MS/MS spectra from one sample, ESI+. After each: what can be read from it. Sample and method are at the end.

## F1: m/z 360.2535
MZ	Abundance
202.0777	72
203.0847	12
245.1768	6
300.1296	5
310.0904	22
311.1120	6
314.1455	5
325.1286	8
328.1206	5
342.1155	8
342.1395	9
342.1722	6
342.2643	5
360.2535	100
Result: Tentative composition C22H34NO3+. It comes off at 5.5 min.

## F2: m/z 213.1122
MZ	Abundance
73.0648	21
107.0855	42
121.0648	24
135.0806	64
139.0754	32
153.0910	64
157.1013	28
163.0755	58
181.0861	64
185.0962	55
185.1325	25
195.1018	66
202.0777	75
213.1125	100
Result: C11H17O4+; most likely C11H16O4 as [M+H]+. No structure assigned. Confidence 0.73. It comes off at 5.7 min.
Peak assignments: m/z 213.1125 C11H17O4+ precursor; m/z 195.1018 C11H15O3+ (loss of H2O); m/z 181.0861 C10H13O3+ (loss of CH4O); m/z 163.0755 C10H11O2+ (loss of CH6O2); m/z 153.0910 C9H13O2+ (loss of C2H4O2); m/z 139.0754 C8H11O2+ (loss of C3H6O2); m/z 135.0806 C9H11O+ (loss of C2H6O3); m/z 121.0648 C8H9O+ (loss of C3H8O3); m/z 107.0855 C8H11+ (loss of C3H6O4); m/z 73.0648 C4H9O+ (loss of C7H8O3)

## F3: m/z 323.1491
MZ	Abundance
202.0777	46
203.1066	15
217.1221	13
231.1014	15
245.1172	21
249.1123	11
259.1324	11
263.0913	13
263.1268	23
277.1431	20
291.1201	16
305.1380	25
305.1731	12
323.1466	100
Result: Losses from the precursor: H2O to 305.1380, CH2O2 to 277.1431, C2H4O2 to 263.1268, CH2O2 + H2O to 259.1324. It comes off at 5.8 min.

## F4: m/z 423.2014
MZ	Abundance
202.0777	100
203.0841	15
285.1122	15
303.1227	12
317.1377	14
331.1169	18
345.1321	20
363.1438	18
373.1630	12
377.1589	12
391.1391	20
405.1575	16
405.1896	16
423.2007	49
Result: C22H31O8+; most likely C22H30O8 as [M+H]+. No structure assigned. Confidence 0.71. It comes off at 6.3 min.
Peak assignments: m/z 423.2007 C22H31O8+ precursor; m/z 405.1896 C22H29O7+ (loss of H2O); m/z 377.1589 C20H25O7+ (loss of C2H6O); m/z 363.1438 C19H23O7+ (loss of C3H8O); m/z 317.1377 C18H21O5+ (loss of C4H10O3); m/z 303.1227 C17H19O5+ (loss of C5H12O3)

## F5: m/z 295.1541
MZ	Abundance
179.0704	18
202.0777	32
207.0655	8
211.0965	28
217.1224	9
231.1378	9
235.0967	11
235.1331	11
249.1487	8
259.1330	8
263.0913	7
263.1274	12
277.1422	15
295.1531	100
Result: C16H23O5+; most likely C16H22O5 as [M+H]+. No structure assigned. Confidence 0.74. It comes off at 6.4 min.
Peak assignments: m/z 295.1531 C16H23O5+ precursor; m/z 263.1274 C15H19O4+ (loss of CH4O); m/z 259.1330 C16H19O3+ (loss of 2 H2O); m/z 249.1487 C15H21O3+ (loss of CH2O2); m/z 235.1331 C14H19O3+ (loss of C2H4O2); m/z 235.0967 C13H15O4+ (loss of C3H8O); m/z 231.1378 C15H19O2+ (loss of CH2O2 + H2O); m/z 217.1224 C14H17O2+ (loss of C2H6O3); m/z 211.0965 C11H15O4+ (loss of C5H8O); m/z 207.0655 C11H11O4+ (loss of C5H12O); m/z 179.0704 C10H11O3+ (loss of C6H12O2)

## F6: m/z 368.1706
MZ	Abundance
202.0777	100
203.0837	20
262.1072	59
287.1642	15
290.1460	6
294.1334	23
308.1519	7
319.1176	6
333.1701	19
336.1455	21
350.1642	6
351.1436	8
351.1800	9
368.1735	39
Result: Tentative composition C18H26NO7+. This ion alone may not settle the call. Confidence 0.76. It comes off at 6.5 min.
Peak assignments: m/z 368.1735 C18H26NO7+ precursor; m/z 351.1436 C18H23O7+ (loss of NH3); m/z 319.1176 C17H19O6+ (loss of CH7NO); m/z 294.1334 C15H20NO5+ (loss of C3H6O2); m/z 262.1072 C14H16NO4+ (loss of C4H10O3)

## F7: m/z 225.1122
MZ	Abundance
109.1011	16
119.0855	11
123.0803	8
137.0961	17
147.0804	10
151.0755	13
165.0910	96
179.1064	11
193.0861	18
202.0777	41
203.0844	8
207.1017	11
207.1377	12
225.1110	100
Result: C12H17O4+; most likely C12H16O4 as [M+H]+. No structure assigned. Confidence 0.81. It comes off at 6.6 min.
Peak assignments: m/z 225.1110 C12H17O4+ precursor; m/z 207.1017 C12H15O3+ (loss of H2O); m/z 193.0861 C11H13O3+ (loss of CH4O); m/z 179.1064 C11H15O2+ (loss of CH2O2); m/z 165.0910 C10H13O2+ (loss of C2H4O2); m/z 151.0755 C9H11O2+ (loss of C3H6O2); m/z 147.0804 C10H11O+ (loss of C2H6O3); m/z 137.0961 C9H13O+ (loss of C3H4O3); m/z 119.0855 C9H11+ (loss of C3H6O4); m/z 109.1011 C8H13+ (loss of C4H4O4)

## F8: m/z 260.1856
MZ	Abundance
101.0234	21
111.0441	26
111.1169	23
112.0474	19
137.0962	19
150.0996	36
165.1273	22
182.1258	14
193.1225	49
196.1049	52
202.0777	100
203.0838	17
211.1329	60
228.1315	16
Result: C13H26NO4+; most likely C13H22O4 as [M+NH4]+. No structure assigned. Confidence 0.94. It comes off at 7.0 min.
Peak assignments: m/z 211.1329 C12H19O3+ (loss of CH7NO); m/z 193.1225 C12H17O2+ (loss of CH9NO2); m/z 165.1273 C11H17O+ (loss of C2H9NO3); m/z 137.0962 C9H13O+ (loss of C4H13NO3); m/z 111.1169 C8H15+ (loss of C5H11NO4); m/z 111.0441 C6H7O2+ (loss of C7H19NO2); m/z 101.0234 C4H5O3+ (loss of C9H21NO)

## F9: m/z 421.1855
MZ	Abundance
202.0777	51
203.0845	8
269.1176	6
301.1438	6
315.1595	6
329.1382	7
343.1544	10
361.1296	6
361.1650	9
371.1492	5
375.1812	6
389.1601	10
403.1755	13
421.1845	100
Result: C22H29O8+; most likely C22H28O8 as [M+H]+. No structure assigned. Confidence 0.85. It comes off at 7.1 min.
Peak assignments: m/z 421.1845 C22H29O8+ precursor; m/z 403.1755 C22H27O7+ (loss of H2O); m/z 389.1601 C21H25O7+ (loss of CH4O); m/z 375.1812 C21H27O6+ (loss of CH2O2); m/z 371.1492 C21H23O6+ (loss of CH6O2); m/z 361.1650 C20H25O6+ (loss of C2H4O2); m/z 343.1544 C20H23O5+ (loss of C2H6O3); m/z 329.1382 C19H21O5+ (loss of C3H8O3); m/z 315.1595 C19H23O4+ (loss of C3H6O4); m/z 301.1438 C18H21O4+ (loss of C4H8O4); m/z 269.1176 C17H17O3+ (loss of C5H12O5)

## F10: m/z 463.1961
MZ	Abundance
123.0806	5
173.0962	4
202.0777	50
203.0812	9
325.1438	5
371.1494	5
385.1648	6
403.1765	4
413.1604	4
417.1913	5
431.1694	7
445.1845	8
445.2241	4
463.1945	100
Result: C24H31O9+; most likely C24H30O9 as [M+H]+. No structure assigned. This scan alone may not settle the call. Confidence 0.79. It comes off at 7.1 min.
Peak assignments: m/z 463.1945 C24H31O9+ precursor; m/z 445.1845 C24H29O8+ (loss of H2O); m/z 431.1694 C23H27O8+ (loss of CH4O); m/z 417.1913 C23H29O7+ (loss of CH2O2); m/z 413.1604 C23H25O7+ (loss of CH6O2); m/z 385.1648 C22H25O6+ (loss of C2H6O3); m/z 371.1494 C21H23O6+ (loss of C3H8O3); m/z 325.1438 C20H21O4+ (loss of C4H10O5); m/z 173.0962 C12H13O+

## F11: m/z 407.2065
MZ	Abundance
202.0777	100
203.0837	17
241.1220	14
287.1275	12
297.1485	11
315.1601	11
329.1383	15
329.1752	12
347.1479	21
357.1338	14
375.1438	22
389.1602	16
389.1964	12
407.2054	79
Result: Tentative composition C22H31O7+. Confidence 0.81. It comes off at 7.2 min.
Peak assignments: m/z 407.2054 C22H31O7+ precursor; m/z 389.1964 C22H29O6+ (loss of H2O); m/z 347.1479 C19H23O6+ (loss of C3H8O); m/z 329.1752 C20H25O4+ (loss of C2H6O3); m/z 329.1383 C19H21O5+ (loss of C3H10O2); m/z 297.1485 C19H21O3+ (loss of C3H10O4); m/z 287.1275 C17H19O4+ (loss of C5H12O3); m/z 241.1220 C16H17O2+ (loss of C6H14O5)

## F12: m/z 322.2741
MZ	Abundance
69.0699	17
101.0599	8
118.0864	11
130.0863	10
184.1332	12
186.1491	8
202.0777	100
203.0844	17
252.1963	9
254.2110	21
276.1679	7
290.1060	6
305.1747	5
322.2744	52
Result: Tentative composition C20H36NO2+. It comes off at 7.4 min.

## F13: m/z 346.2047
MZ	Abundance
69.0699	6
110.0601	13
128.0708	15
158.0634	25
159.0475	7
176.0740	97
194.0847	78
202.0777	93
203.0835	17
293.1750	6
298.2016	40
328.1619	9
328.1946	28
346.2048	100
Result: Tentative composition C17H32NO4S+. Confidence 0.87. It comes off at 7.4 min.
Peak assignments: m/z 346.2048 C17H32NO4S+ precursor; m/z 328.1946 C17H30NO3S+ (loss of H2O); m/z 298.2016 C16H28NO4+ (loss of CH4S); m/z 194.0847 C7H16NO3S+ (loss of C10H16O); m/z 176.0740 C7H14NO2S+ (loss of C10H18O2); m/z 159.0475 C7H11O2S+ (loss of C10H21NO2); m/z 158.0634 C7H12NOS+ (loss of C10H20O3); m/z 128.0708 C6H10NO2+; m/z 110.0601 C6H8NO+; m/z 69.0699 C5H9+

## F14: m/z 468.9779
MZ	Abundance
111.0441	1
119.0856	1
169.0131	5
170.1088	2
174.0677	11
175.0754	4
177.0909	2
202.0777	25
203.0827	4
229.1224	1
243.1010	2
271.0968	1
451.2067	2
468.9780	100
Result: Low-mass fragments fit 119.0856 C9H11+, 111.0441 C6H7O2+. It comes off at 7.5 min.

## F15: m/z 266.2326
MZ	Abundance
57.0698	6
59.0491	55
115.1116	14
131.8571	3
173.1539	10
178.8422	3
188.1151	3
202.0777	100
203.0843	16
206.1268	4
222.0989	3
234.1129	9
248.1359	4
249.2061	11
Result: Tentative composition C13H32NO4+. It comes off at 7.6 min.

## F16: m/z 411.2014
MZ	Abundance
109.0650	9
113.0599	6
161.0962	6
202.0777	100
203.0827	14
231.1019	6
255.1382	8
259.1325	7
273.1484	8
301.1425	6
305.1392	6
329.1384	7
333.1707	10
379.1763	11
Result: Tentative composition C21H31O8+. Confidence 0.65. It comes off at 7.7 min.
Peak assignments: m/z 329.1384 C19H21O5+ (loss of C2H10O3); m/z 305.1392 C17H21O5+ (loss of C4H10O3); m/z 301.1425 C18H21O4+ (loss of C3H10O4); m/z 273.1484 C17H21O3+ (loss of C4H10O5); m/z 259.1325 C16H19O3+ (loss of C5H12O5); m/z 231.1019 C14H15O3+ (loss of C7H16O5); m/z 161.0962 C11H13O+; m/z 113.0599 C6H9O2+; m/z 109.0650 C7H9O+

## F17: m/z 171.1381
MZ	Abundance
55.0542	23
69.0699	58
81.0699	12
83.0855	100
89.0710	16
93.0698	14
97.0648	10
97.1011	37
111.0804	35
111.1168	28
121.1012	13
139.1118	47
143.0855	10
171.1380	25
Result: C10H19O2+; most likely C10H18O2 as [M+H]+. No structure assigned. Confidence 0.89. It comes off at 7.7 min.
Peak assignments: m/z 171.1380 C10H19O2+ precursor; m/z 139.1118 C9H15O+ (loss of CH4O); m/z 121.1012 C9H13+ (loss of CH6O2); m/z 111.1168 C8H15+ (loss of C2H4O2); m/z 111.0804 C7H11O+ (loss of C3H8O); m/z 97.1011 C7H13+ (loss of C3H6O2); m/z 97.0648 C6H9O+ (loss of C4H10O); m/z 93.0698 C7H9+ (loss of C3H10O2); m/z 83.0855 C6H11+ (loss of C4H8O2); m/z 81.0699 C6H9+ (loss of C4H10O2); m/z 69.0699 C5H9+ (loss of C5H10O2); m/z 55.0542 C4H7+ (loss of C6H12O2)

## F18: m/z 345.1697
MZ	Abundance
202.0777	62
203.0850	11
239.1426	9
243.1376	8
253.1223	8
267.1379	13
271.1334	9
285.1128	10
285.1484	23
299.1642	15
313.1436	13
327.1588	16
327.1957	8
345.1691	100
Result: The ion is C20H25O5+. Confidence 1.00. It comes off at 7.7 min.
Peak assignments: m/z 345.1691 C20H25O5+ precursor; m/z 327.1588 C20H23O4+ (loss of H2O); m/z 313.1436 C19H21O4+ (loss of CH4O); m/z 299.1642 C19H23O3+ (loss of CH2O2); m/z 285.1484 C18H21O3+ (loss of C2H4O2); m/z 285.1128 C17H17O4+ (loss of C3H8O); m/z 271.1334 C17H19O3+ (loss of C3H6O2); m/z 267.1379 C18H19O2+ (loss of C2H6O3); m/z 253.1223 C17H17O2+ (loss of C3H8O3); m/z 243.1376 C16H19O2+ (loss of C4H6O3); m/z 239.1426 C17H19O+ (loss of C3H6O4)

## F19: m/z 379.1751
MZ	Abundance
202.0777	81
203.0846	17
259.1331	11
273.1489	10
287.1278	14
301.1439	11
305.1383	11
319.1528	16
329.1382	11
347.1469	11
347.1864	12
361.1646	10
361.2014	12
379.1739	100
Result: C20H27O7+; most likely C20H26O7 as [M+H]+. No structure assigned. Confidence 0.83. It comes off at 7.8 min.
Peak assignments: m/z 379.1739 C20H27O7+ precursor; m/z 361.1646 C20H25O6+ (loss of H2O); m/z 329.1382 C19H21O5+ (loss of CH6O2); m/z 305.1383 C17H21O5+ (loss of C3H6O2); m/z 301.1439 C18H21O4+ (loss of C2H6O3); m/z 287.1278 C17H19O4+ (loss of C3H8O3); m/z 273.1489 C17H21O3+ (loss of C3H6O4); m/z 259.1331 C16H19O3+ (loss of C4H8O4)

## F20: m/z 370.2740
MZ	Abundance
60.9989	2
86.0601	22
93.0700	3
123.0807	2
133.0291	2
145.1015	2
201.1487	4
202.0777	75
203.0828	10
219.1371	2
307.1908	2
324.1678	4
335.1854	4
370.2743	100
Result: Low-mass fragments fit 86.0601 C4H8NO+. Tentative formulas, best first: C24H36NO2+ (score 0.78, explains 52%). If right, neutral C24H35NO2, [M+H]+. It comes off at 7.8 min.

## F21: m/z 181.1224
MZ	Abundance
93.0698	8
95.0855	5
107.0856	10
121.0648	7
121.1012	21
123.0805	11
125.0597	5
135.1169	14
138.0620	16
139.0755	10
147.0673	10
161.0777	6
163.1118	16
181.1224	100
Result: C11H17O2+; most likely C11H16O2 as [M+H]+. No structure assigned. Confidence 0.77. It comes off at 7.8 min.
Peak assignments: m/z 181.1224 C11H17O2+ precursor; m/z 163.1118 C11H15O+ (loss of H2O); m/z 139.0755 C8H11O2+ (loss of C3H6); m/z 135.1169 C10H15+ (loss of CH2O2); m/z 125.0597 C7H9O2+ (loss of C4H8); m/z 121.1012 C9H13+ (loss of C2H4O2); m/z 121.0648 C8H9O+ (loss of C3H8O); m/z 107.0856 C8H11+ (loss of C3H6O2); m/z 95.0855 C7H11+ (loss of C4H6O2); m/z 93.0698 C7H9+ (loss of C4H8O2)

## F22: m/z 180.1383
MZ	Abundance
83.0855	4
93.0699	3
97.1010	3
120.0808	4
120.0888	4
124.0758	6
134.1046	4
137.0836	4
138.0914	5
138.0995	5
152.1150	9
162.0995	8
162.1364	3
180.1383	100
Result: The ion is C11H18NO+. It comes off at 8.1 min.

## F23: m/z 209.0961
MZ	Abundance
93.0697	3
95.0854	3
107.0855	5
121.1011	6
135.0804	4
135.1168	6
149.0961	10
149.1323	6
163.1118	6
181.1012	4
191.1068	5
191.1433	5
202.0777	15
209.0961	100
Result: Tentative composition C15H13O+. It comes off at 8.2 min.

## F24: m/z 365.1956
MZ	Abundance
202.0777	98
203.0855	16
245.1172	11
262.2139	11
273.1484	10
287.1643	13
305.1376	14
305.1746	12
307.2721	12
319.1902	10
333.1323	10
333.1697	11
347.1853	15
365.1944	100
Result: Tentative composition C20H29O6+. It comes off at 8.2 min.

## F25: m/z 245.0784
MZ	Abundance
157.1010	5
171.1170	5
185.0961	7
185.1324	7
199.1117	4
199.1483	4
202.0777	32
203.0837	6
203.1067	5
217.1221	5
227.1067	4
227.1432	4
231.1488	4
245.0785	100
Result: The ion is C12H14NaO4+. This ion alone may not settle the call. It comes off at 8.3 min.

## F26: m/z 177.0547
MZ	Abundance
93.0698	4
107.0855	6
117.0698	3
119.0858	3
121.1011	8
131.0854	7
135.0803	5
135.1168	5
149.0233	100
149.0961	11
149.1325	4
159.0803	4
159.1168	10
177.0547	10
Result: Tentative composition C10H9O3+. May be an in-source fragment. Confidence 0.77. It comes off at 8.3 min.
Peak assignments: m/z 177.0547 C10H9O3+ precursor; m/z 149.0233 C8H5O3+ (loss of C2H4)

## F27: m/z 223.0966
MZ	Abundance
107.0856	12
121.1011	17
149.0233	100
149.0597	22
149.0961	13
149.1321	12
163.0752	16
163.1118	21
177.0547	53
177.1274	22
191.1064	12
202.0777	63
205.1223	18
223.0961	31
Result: Tentatively Diethyl phthalate, CCOC(=O)c1ccccc1C(=O)OCC or a related isomer (C12H14O4, [M+H]+). Confidence 0.59. It comes off at 8.3 min.
Peak assignments: m/z 223.0961 C12H15O4+ precursor; m/z 177.0547 C10H9O3+ (loss of C2H6O); m/z 163.0752 C10H11O2+ (loss of C2H4O2); m/z 149.0961 C10H13O+ (loss of C2H2O3); m/z 149.0597 C9H9O2+ (loss of C3H6O2); m/z 149.0233 C8H5O3+ (loss of C4H10O); m/z 121.1011 C9H13+ (loss of C3H2O4); m/z 107.0856 C8H11+ (loss of C4H4O4)
Candidates for C12H14O4 [M+H]+, with the chance of each: 0.23 Diethyl phthalate, CCOC(=O)c1ccccc1C(=O)OCC; 0.77 none of these

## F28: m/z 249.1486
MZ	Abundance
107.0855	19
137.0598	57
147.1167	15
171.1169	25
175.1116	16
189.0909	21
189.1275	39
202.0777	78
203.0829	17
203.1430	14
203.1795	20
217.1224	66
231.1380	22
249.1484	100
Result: C15H21O3+; most likely C15H20O3 as [M+H]+. No structure assigned. Confidence 0.73. It comes off at 8.5 min.
Peak assignments: m/z 249.1484 C15H21O3+ precursor; m/z 231.1380 C15H19O2+ (loss of H2O); m/z 217.1224 C14H17O2+ (loss of CH4O); m/z 203.1430 C14H19O+ (loss of CH2O2); m/z 189.1275 C13H17O+ (loss of C2H4O2); m/z 189.0909 C12H13O2+ (loss of C3H8O); m/z 175.1116 C12H15O+ (loss of C3H6O2); m/z 171.1169 C13H15+ (loss of C2H6O3); m/z 147.1167 C11H15+ (loss of C4H6O3); m/z 137.0598 C8H9O2+ (loss of C7H12O); m/z 107.0855 C8H11+ (loss of C7H10O3)

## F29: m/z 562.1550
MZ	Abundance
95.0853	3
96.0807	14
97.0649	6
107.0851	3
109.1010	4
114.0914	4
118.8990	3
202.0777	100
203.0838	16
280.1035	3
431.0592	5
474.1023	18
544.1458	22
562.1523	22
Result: Low-mass fragments fit 97.0649 C6H9O+, 96.0807 C6H10N+. It comes off at 8.6 min.

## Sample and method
Listed for the study as a whole: Synechococcus, environmental samples
Instrument: Orbitrap Exploris 480
Sample: material: DOM extract with low algal extract (5 ug); method: Pos mode, MS2, Orbitrap Exploris 480, C18
Title: DOM Interlab Ring Trial LCMS - Lab 26
